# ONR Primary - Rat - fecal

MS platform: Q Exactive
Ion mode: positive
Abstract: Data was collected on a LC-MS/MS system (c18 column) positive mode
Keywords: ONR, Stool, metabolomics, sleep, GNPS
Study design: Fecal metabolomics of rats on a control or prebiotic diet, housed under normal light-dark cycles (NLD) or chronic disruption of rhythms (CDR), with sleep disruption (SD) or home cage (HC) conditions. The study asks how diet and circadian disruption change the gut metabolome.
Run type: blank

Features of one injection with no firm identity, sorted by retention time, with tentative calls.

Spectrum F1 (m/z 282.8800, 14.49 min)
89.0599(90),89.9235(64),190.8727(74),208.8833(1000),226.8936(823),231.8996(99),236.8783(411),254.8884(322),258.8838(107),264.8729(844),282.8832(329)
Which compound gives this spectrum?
Likely inorganic or metal-containing ion.

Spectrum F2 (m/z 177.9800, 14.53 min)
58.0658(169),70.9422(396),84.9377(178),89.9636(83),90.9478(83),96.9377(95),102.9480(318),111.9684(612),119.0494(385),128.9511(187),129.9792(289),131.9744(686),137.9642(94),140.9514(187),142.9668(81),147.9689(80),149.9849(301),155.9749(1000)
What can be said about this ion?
Likely inorganic or metal-containing ion.

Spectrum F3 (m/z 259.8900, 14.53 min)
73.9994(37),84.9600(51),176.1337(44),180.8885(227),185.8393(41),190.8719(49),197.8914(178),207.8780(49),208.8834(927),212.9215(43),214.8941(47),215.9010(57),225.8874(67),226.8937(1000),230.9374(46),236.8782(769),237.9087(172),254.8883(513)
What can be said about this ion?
Likely inorganic or metal-containing ion.

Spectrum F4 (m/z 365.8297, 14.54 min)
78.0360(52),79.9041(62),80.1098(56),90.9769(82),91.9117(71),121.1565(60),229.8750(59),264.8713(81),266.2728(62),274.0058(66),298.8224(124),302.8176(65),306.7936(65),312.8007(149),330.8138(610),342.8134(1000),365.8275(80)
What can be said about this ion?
Likely inorganic or metal-containing ion.

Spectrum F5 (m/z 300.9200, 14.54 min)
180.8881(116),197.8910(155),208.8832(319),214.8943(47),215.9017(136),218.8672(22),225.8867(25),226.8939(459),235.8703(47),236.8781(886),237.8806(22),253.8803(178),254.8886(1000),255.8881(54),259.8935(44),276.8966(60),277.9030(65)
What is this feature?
Likely inorganic or metal-containing ion.

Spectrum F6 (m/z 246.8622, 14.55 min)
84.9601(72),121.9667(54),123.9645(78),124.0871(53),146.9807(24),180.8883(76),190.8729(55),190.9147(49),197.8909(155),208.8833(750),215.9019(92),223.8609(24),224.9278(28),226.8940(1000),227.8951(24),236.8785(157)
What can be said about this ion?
Likely inorganic or metal-containing ion.

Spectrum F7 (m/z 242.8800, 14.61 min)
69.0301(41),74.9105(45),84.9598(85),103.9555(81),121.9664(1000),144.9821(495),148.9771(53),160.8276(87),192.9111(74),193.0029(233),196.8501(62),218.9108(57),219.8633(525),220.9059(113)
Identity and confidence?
Likely inorganic or metal-containing ion.

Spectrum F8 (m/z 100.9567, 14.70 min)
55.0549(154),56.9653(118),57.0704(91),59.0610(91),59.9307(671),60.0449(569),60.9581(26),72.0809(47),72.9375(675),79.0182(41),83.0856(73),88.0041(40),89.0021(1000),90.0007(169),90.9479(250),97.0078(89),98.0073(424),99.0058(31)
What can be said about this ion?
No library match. No formula scored well.
